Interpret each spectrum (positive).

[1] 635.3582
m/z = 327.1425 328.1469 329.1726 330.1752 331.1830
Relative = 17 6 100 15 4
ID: Tentative composition C36H52NaO8+. Elutes at 3.0 min.

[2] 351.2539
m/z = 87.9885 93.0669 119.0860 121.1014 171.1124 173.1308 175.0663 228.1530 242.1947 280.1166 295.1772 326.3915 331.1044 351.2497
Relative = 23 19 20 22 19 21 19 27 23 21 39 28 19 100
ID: Tentative composition C21H35O4+. Some main peaks are unassigned, so the spectrum may be mixed. Elutes at 4.4 min.

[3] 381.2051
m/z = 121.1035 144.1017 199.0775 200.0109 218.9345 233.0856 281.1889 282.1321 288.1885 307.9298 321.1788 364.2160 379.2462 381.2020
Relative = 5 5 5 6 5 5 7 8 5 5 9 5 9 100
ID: Tentative composition C22H30NaO4+. Another ion of the same compound would help confirm this. Elutes at 4.9 min.

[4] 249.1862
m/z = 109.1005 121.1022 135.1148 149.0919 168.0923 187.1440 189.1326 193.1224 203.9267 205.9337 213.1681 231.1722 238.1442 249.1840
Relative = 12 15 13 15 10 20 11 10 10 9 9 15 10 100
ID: Tentative composition C16H25O2+. Elutes at 6.0 min.

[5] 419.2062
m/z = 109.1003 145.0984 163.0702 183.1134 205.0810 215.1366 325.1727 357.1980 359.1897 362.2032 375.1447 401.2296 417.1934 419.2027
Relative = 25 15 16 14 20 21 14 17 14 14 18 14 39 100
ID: Tentative composition C21H32NaO7+. Another ion of the same compound would help confirm this. Elutes at 3.0 min.
Peaks: 419.2027: C21H32NaO7+ precursor; 375.1447: C18H24NaO7+ loss of C3H8; 205.0810: C10H14NaO3+

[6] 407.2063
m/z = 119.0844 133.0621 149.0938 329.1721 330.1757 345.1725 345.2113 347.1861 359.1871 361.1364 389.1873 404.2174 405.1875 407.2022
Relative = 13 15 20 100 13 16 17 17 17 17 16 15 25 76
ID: Tentative composition C22H31O7+. Elutes at 3.1 min.

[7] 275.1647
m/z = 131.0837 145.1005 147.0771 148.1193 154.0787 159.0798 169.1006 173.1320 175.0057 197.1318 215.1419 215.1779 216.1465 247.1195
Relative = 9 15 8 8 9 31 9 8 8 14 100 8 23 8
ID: Tentative composition C17H23O3+. Elutes at 3.3 min.
Peaks: 215.1419: C15H19O+ loss of C2H4O2; 197.1318: C15H17+ loss of C2H6O3; 173.1320: C13H17+; 169.1006: C13H13+; 159.0798: C11H11O+; 145.1005: C11H13+; 131.0837: C10H11+

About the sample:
Sample origin: Cyanobacteria
MS platform: maXis
Preparation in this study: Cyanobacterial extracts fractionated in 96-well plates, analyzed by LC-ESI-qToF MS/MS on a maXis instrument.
Method: LC-ESI-qToF MS/MS, maXis
Dataset: Cyanobacteria
